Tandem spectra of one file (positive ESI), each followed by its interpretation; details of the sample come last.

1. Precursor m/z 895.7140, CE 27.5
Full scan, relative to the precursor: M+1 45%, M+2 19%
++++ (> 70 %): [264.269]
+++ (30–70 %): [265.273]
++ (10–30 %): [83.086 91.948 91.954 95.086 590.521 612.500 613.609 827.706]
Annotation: Tentative composition C55H100KO6+. This ion alone may not settle the call. Much of the strong signal is not assigned to this ion. Observed at 1252 s.

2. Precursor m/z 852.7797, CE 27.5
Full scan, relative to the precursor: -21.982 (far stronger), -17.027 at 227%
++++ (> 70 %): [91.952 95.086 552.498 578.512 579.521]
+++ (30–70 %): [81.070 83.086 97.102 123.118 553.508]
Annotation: Fragments with one fitting formula: 123.118 C9H15+, 97.102 C7H13+, 95.086 C7H11+, 83.086 C6H11+, 81.070 C6H9+. Formula: undetermined. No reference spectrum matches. Observed at 1252 s.

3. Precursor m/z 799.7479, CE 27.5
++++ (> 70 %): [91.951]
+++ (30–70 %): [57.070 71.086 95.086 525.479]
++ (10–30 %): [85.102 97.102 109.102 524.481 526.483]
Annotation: Tentative composition C48H99N2O6+. This ion alone may not settle the call. Observed at 1252 s.

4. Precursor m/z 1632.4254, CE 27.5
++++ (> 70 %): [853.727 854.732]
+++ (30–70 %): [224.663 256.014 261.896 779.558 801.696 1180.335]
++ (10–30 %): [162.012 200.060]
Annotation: Composition C102H192NaO12+; not identified further. This ion alone may not settle the call. Much of the strong signal is not assigned to this ion. Observed at 1252 s.

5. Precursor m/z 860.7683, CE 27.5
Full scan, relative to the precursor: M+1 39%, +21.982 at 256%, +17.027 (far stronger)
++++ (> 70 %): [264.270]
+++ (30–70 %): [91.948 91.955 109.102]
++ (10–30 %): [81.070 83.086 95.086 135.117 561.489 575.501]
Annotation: Fragments: 575.501 C37H67O4+, 561.489 C36H65O4+, 264.270 C18H34N+, 109.102 C8H13+, 95.086 C7H11+, 81.070 C6H9+. Tentative composition C54H102NO6+. Observed at 1253 s.

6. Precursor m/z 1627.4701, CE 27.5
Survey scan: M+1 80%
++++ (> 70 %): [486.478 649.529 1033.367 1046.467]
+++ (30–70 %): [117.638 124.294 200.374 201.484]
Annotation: Composition C102H196NO12+; not identified further. This ion alone may not settle the call. Much of the strong signal is not assigned to this ion. Observed at 1253 s.

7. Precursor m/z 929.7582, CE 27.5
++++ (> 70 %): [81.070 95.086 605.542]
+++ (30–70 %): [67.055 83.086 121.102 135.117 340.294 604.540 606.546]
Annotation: Tentative composition C59H102NaO6+. The spectrum may be mixed. Observed at 1254 s.

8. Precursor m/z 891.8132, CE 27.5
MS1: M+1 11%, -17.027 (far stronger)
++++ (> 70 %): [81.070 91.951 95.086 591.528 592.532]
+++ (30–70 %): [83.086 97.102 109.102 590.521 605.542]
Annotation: Fragments with one fitting formula: 109.102 C8H13+, 97.102 C7H13+, 95.086 C7H11+, 83.086 C6H11+, 81.070 C6H9+. Formula: undetermined. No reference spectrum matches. Observed at 1255 s.

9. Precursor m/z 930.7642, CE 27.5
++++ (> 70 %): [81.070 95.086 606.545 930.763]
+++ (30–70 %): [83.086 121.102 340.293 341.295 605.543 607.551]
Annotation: Tentative composition C59H102NaO6+. Likely class: Glycerolipids. The selected precursor is its M+1 isotope peak. The spectrum may be mixed. Observed at 1255 s.

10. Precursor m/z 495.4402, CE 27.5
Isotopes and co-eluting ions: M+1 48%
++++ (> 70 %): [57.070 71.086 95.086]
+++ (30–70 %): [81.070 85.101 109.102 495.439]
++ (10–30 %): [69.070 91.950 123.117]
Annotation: Fragment formulas: 95.086 C7H11+, 71.086 C5H11+, 57.070 C4H9+. Tentative composition C31H59O4+. Observed at 1255 s.

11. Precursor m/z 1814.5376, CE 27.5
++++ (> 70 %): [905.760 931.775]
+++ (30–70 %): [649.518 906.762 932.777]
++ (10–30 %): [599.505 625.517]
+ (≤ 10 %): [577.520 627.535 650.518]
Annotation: Tentative composition C118H205O12+. This ion alone may not settle the call. Much of the strong signal is not assigned to this ion. Observed at 1257 s.

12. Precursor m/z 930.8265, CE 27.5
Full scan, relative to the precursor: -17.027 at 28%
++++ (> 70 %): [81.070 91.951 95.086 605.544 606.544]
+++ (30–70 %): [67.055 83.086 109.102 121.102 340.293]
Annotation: Fragments with one fitting formula: 121.102 C9H13+, 95.086 C7H11+, 83.086 C6H11+, 81.070 C6H9+, 67.055 C5H7+. Formula: undetermined. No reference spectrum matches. Observed at 1258 s.

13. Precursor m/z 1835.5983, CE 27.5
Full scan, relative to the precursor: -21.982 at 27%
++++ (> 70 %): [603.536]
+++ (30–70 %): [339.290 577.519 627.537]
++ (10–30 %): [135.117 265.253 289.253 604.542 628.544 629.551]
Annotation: Tentative composition C118H212NO12+. This ion alone may not settle the call. Much of the strong signal is not assigned to this ion. Observed at 1258 s.

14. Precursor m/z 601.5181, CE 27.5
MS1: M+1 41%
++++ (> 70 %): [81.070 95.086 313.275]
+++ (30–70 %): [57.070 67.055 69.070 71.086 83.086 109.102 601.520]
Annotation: Assigned ions: 313.275 C19H37O3+, 109.102 C8H13+, 95.086 C7H11+, 81.070 C6H9+. C39H69O4+; most likely C39H70O5 as [M+H-H2O]+. No structure assigned. Likely class: Glycerolipids. Observed at 1260 s.

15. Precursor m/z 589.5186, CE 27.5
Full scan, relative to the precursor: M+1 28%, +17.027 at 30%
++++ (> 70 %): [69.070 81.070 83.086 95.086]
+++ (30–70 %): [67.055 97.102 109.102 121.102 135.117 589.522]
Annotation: Fragment formulas: 95.086 C7H11+, 83.086 C6H11+, 69.070 C5H9+. C38H69O4+; most likely C38H70O5 as [M+H-H2O]+. No structure assigned. Likely class: Glycerolipids. Observed at 1260 s.

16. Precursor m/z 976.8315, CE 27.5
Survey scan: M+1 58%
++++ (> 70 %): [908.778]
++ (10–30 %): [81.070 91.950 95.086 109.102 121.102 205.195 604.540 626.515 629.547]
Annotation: Mass differences fit C5H8 to 908.778. Assigned ions: 908.778 C58H102NO6+, 95.086 C7H11+, 81.070 C6H9+. Tentative composition C63H110NO6+. Observed at 1260 s.

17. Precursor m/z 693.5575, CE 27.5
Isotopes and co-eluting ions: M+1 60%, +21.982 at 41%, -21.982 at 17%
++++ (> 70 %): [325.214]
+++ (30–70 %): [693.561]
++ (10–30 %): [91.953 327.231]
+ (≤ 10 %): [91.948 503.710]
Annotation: Probably CE 20:5, C47H74O2, as [M+Na]+. This ion alone may not settle the call. Observed at 1260 s.

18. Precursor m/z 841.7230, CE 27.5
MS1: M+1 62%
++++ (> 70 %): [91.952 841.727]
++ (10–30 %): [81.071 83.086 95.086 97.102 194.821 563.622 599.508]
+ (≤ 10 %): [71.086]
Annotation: Tentative composition C52H98NaO6+. This scan alone may not settle the call. Observed at 1260 s.

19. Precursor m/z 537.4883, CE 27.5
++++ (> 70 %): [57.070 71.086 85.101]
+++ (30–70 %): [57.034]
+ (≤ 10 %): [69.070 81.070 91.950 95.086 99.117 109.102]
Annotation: Fragments: 99.117 C7H15+, 95.086 C7H11+, 85.101 C6H13+, 71.086 C5H11+, 57.070 C4H9+, 57.034 C3H5O+. Tentative composition C34H65O4+. The spectrum may be mixed. Observed at 1260 s.

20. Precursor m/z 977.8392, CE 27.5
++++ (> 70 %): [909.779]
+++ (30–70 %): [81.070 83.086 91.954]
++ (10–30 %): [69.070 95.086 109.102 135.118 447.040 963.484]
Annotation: Mass differences fit C5H8 to 909.779. Tentative composition C63H110NO6+. The selected precursor is its M+1 isotope peak. Observed at 1261 s.

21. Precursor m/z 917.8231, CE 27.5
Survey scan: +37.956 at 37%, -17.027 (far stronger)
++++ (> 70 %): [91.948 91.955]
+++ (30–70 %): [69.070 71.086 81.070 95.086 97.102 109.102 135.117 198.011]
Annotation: Fragments with one fitting formula: 135.117 C10H15+, 95.086 C7H11+, 81.070 C6H9+, 71.086 C5H11+, 69.070 C5H9+. Formula: undetermined. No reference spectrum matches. Observed at 1261 s.

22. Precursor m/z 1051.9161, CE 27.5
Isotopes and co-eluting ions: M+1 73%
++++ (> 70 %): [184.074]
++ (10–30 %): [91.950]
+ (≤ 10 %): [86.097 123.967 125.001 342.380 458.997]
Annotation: Assigned ions: 184.074 C5H15NO4P+, 125.001 C2H6O4P+, 86.097 C5H12N+. C63H124N2O7P+; most likely C63H120NO7P as [M+NH4]+. No structure assigned. Observed at 1261 s.
Candidates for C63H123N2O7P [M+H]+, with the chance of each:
- CCCCCCCCC=CCCCCCCCCCCCCCC(=O)OC(C=CCCCCCCCCCCCCC)C(COP(=O)([O-])OCC[N+](C)(C)C)NC(=O)CCCCCCCCCCCCCCC: 6%
- CCCCCCCCC=CCCCCCCCCCCCC(=O)OC(C=CCCCCCCCCCCCCC)C(COP(=O)([O-])OCC[N+](C)(C)C)NC(=O)CCCCCCCCCCCCCCCCC: 4%
- other: 90%

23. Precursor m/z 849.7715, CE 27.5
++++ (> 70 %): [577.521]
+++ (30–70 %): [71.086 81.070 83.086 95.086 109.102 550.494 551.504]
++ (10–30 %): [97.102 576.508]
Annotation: Composition C53H102NO6+; not identified further. Likely class: Glycerolipids. The selected precursor is its M+1 isotope peak. Observed at 1262 s.

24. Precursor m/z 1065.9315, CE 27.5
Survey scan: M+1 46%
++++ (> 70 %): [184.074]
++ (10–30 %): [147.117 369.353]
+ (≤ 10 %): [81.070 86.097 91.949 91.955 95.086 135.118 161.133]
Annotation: Tentative composition C64H126N2O7P+. The call may need more than this one scan. Observed at 1263 s.

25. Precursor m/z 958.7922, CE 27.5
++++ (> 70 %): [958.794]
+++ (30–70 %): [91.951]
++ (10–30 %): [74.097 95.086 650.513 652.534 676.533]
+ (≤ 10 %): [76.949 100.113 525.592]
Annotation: Tentative composition C61H106NaO6+. The selected precursor is its M+1 isotope peak. Observed at 1263 s.

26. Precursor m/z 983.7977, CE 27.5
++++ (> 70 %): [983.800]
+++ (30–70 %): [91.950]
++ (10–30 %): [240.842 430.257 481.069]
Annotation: Composition C63H108NaO6+; not identified further. This scan alone may not settle the call. Observed at 1263 s.

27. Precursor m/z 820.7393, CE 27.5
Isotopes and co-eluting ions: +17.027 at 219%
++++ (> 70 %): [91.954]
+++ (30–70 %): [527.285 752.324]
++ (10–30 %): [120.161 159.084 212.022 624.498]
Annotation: Tentative composition C51H98NO6+. This scan alone may not settle the call. Much of the strong signal is not assigned to this ion. Observed at 1263 s.

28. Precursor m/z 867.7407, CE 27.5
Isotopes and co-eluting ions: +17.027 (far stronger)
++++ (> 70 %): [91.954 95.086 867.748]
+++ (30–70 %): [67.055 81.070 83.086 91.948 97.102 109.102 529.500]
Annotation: Tentative composition C54H100NaO6+. Likely class: Glycerolipids. This scan alone may not settle the call. Observed at 1263 s.

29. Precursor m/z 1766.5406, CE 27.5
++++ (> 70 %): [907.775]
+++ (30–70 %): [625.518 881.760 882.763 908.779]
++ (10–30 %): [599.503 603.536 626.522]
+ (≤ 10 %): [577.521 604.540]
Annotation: Tentative composition C114H205O12+. This ion alone may not settle the call. Much of the strong signal is not assigned to this ion. Observed at 1265 s.

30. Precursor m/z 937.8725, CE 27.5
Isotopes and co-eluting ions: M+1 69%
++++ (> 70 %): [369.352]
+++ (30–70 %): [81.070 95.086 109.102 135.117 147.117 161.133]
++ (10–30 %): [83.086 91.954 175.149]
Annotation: Fragments with one fitting formula: 147.117 C11H15+, 135.117 C10H15+, 109.102 C8H13+, 95.086 C7H11+, 81.070 C6H9+. Formula: undetermined. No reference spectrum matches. Observed at 1266 s.

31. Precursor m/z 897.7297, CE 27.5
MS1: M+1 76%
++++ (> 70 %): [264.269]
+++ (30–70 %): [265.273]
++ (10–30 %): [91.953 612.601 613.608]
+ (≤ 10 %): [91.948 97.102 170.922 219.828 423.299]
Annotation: Composition C55H102KO6+; not identified further. This ion alone may not settle the call. Much of the strong signal is not assigned to this ion. Observed at 1266 s.

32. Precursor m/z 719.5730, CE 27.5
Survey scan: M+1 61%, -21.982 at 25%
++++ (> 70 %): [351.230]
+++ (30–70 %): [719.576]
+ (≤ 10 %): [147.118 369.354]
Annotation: Probably CE 22:6, C49H76O2, as [M+Na]+. Observed at 1268 s.

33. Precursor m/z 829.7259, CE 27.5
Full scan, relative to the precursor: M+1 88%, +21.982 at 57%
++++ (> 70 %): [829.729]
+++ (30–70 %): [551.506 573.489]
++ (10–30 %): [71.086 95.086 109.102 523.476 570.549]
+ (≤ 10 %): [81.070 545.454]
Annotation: Peaks explained: 573.489 C35H66NaO4+, 545.454 C33H62NaO4+, 109.102 C8H13+, 95.086 C7H11+, 81.070 C6H9+, 71.086 C5H11+. Tentative composition C51H98NaO6+. Observed at 1268 s.

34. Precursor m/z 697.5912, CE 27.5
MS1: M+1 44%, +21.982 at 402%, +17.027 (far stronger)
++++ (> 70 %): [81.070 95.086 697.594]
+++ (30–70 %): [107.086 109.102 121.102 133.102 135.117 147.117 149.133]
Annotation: Tentatively the lipid CE 22:6 (C49H76O2, [M+H]+). This ion alone may not settle the call. Observed at 1268 s.

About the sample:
Organism: Mus musculus
Acquired on: Thermo Q Exactive Orbitrap
Run details: medium: linoleic acid-enriched diet; material: blood plasma; treatment: dimethyl fumarate; sample source: Plasma; chromatography: Reversed phase; Thermo Acclaim C30 (150 x 2.1mm,3um); diet: LA
Project: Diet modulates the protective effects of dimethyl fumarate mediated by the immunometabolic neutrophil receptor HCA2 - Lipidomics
